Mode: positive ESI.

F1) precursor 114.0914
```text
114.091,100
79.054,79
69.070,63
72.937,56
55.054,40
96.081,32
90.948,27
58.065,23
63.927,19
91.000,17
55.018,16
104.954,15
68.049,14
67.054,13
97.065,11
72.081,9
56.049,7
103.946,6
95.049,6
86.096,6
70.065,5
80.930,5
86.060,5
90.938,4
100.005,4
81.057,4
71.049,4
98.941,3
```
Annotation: C6H12NO+; most likely C6H11NO as [M+H]+. No structure assigned. Confidence 0.79. RT 12.5 min.
Ranked candidates: Caprolactam, OC1=NCCCCC1 as [M+H]+, p=12%; Aminocaproic acid, NCCCCCC(=O)O as [M+H-H2O]+, p=4%; Leucine, CC(C)CC(N)C(=O)O as [M+H-H2O]+, p=4%; 3-iminohexan-2-one, CCCC(=N)C(C)=O as [M+H]+, p=3%; not listed, p=77%
Annotated peaks: 55.018 C3H3O+; 55.054 C4H7+; 56.049 C3H6N+; 58.065 C3H8N+; 67.054 C5H7+; 68.049 C4H6N+; 69.070 C5H9+; 70.065 C4H8N+; 71.049 C4H7O+; 72.081 C4H10N+; 79.054 C6H7+; 86.060 C4H8NO+; 86.096 C5H12N+; 96.081 C6H10N+; 97.065 C6H9O+; 114.091 C6H12NO+ precursor

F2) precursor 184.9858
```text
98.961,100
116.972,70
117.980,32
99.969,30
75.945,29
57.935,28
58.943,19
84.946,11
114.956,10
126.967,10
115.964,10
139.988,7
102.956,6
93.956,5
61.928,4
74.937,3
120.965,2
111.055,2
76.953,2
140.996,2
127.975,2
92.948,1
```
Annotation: Reads as inorganic or metal-containing ion. Confidence 0.80. RT 12.5 min.

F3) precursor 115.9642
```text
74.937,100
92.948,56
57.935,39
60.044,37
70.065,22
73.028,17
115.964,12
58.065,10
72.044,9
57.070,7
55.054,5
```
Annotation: Reads as nickel adduct ion (NiC2H4NO+). Confidence 0.86. RT 12.5 min.

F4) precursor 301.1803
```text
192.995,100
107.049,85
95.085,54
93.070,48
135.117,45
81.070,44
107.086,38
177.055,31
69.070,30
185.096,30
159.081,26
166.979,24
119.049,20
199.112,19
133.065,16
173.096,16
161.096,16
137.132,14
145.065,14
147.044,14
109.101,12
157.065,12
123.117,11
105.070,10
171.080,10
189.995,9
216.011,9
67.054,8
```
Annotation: Tentative composition C19H25O3+. Confidence 0.66. RT 12.6 min.
Annotated peaks: 67.054 C5H7+; 69.070 C5H9+; 81.070 C6H9+; 93.070 C7H9+; 95.085 C7H11+; 105.070 C8H9+; 107.049 C7H7O+; 107.086 C8H11+; 109.101 C8H13+; 119.049 C8H7O+; 123.117 C9H15+; 133.065 C9H9O+; 135.117 C10H15+; 137.132 C10H17+; 145.065 C10H9O+; 147.044 C9H7O2+; 157.065 C11H9O+; 159.081 C11H11O+; 161.096 C11H13O+; 171.080 C12H11O+; 173.096 C12H13O+; 177.055 C10H9O3+; 185.096 C13H13O+; 199.112 C14H15O+

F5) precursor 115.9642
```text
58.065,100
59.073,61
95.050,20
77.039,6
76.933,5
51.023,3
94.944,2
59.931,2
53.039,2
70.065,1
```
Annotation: Reads as nickel adduct ion (NiC2H4NO+). A better scan would help confirm this. Confidence 0.85. RT 12.6 min.

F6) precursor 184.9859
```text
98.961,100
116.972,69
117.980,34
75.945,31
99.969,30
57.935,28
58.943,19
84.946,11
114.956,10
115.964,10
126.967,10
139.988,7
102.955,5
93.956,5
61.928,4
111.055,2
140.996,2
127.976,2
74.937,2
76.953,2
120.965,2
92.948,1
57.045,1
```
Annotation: Reads as inorganic or metal-containing ion. Confidence 0.80. RT 12.6 min.

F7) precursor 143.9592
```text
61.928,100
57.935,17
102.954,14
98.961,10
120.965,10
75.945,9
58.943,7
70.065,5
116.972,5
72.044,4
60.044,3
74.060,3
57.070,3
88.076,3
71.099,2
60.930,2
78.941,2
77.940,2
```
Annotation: Reads as inorganic or metal-containing ion. Confidence 0.80. RT 12.6 min.

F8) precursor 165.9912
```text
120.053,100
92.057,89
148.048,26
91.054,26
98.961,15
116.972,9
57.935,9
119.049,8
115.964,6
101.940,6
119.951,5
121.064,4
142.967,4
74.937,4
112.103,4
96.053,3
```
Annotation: Reads as inorganic or metal-containing ion. A better scan would help confirm this. Confidence 0.78. RT 12.6 min.

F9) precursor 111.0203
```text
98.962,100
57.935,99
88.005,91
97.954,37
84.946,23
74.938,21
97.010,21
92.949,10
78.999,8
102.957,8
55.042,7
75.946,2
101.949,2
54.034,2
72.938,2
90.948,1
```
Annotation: Reads as inorganic or metal-containing ion. Confidence 0.80. RT 12.6 min.

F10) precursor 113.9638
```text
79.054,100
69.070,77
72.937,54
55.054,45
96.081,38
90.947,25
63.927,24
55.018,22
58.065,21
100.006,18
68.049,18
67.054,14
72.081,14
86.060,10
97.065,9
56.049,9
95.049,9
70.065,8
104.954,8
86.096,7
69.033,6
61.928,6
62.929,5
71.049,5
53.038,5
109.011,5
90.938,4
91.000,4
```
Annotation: No confident formula. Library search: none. RT 12.6 min.

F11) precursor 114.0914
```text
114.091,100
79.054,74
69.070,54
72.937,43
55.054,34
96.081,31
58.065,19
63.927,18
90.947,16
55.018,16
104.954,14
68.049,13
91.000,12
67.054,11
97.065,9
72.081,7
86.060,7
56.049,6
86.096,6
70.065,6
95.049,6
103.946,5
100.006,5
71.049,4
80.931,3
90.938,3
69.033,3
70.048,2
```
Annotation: C6H12NO+; most likely C6H11NO as [M+H]+. No structure assigned. Confidence 0.79. RT 12.6 min.
Ranked candidates: Caprolactam, OC1=NCCCCC1 as [M+H]+, p=12%; Aminocaproic acid, NCCCCCC(=O)O as [M+H-H2O]+, p=4%; Leucine, CC(C)CC(N)C(=O)O as [M+H-H2O]+, p=4%; 3-iminohexan-2-one, CCCC(=N)C(C)=O as [M+H]+, p=3%; not listed, p=77%
Annotated peaks: 55.018 C3H3O+; 55.054 C4H7+; 56.049 C3H6N+; 58.065 C3H8N+; 67.054 C5H7+; 68.049 C4H6N+; 69.070 C5H9+; 70.065 C4H8N+; 71.049 C4H7O+; 72.081 C4H10N+; 79.054 C6H7+; 86.060 C4H8NO+; 86.096 C5H12N+; 96.081 C6H10N+; 97.065 C6H9O+; 114.091 C6H12NO+ precursor

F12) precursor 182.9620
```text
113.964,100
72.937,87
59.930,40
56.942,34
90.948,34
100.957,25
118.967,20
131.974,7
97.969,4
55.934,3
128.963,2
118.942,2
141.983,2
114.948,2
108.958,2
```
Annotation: Reads as inorganic or metal-containing ion. Confidence 0.80. RT 12.6 min.

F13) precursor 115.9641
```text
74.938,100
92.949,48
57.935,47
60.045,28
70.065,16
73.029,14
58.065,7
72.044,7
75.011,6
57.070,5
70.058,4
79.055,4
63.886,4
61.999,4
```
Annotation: Reads as nickel adduct ion (NiC2H4NO+). Confidence 0.86. RT 12.6 min.

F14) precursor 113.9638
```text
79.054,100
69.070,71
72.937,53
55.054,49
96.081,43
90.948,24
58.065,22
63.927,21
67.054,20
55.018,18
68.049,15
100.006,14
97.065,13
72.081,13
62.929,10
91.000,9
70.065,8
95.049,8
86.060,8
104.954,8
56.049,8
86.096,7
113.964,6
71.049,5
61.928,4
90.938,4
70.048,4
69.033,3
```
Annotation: No confident formula. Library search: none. RT 12.7 min.

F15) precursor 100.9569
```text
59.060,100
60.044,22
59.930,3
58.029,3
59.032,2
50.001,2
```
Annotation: No confident formula. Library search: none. RT 12.7 min.

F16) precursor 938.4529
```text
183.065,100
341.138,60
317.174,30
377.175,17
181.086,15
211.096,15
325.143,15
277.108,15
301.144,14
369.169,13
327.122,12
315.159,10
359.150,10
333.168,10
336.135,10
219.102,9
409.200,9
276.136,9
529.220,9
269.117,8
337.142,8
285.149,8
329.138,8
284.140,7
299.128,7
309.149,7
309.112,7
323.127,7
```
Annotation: No confident formula. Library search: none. RT 12.7 min.

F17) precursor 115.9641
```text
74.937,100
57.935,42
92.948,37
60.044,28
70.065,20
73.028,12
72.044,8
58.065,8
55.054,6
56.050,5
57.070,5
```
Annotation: Reads as nickel adduct ion (NiC2H4NO+). Confidence 0.86. RT 12.7 min.

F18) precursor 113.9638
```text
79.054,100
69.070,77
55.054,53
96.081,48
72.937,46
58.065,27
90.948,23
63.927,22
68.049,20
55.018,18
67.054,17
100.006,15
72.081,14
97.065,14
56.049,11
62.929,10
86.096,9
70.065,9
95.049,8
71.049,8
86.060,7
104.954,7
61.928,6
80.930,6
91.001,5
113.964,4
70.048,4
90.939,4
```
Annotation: No confident formula. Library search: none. RT 12.7 min.

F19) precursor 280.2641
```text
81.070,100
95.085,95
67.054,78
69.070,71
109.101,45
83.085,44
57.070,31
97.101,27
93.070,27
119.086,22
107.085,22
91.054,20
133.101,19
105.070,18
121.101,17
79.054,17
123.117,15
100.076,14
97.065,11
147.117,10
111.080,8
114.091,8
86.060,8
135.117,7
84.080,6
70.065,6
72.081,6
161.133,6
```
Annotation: The ion is C18H34NO+. Class: Fatty Acyls. Confidence 1.00. RT 12.7 min.
Annotated peaks: 57.070 C4H9+; 67.054 C5H7+; 69.070 C5H9+; 70.065 C4H8N+; 72.081 C4H10N+; 79.054 C6H7+; 81.070 C6H9+; 83.085 C6H11+; 84.080 C5H10N+; 86.060 C4H8NO+; 91.054 C7H7+; 93.070 C7H9+; 95.085 C7H11+; 97.065 C6H9O+; 97.101 C7H13+; 100.076 C5H10NO+; 105.070 C8H9+; 107.085 C8H11+; 109.101 C8H13+; 111.080 C7H11O+; 114.091 C6H12NO+; 119.086 C9H11+; 121.101 C9H13+; 123.117 C9H15+; 133.101 C10H13+; 135.117 C10H15+; 147.117 C11H15+

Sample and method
Organism or sample type: Piper
MS platform: Orbitrap ID-X
Study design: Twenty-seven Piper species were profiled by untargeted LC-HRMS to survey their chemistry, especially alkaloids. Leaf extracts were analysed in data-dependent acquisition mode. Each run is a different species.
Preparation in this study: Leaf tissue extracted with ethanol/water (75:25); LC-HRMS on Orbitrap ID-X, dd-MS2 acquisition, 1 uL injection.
Material: leaf
Extract: ethanol/water 75:25
Method: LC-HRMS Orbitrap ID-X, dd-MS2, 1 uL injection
Data set: Piper Plants LC-HRMS Screening
Accession: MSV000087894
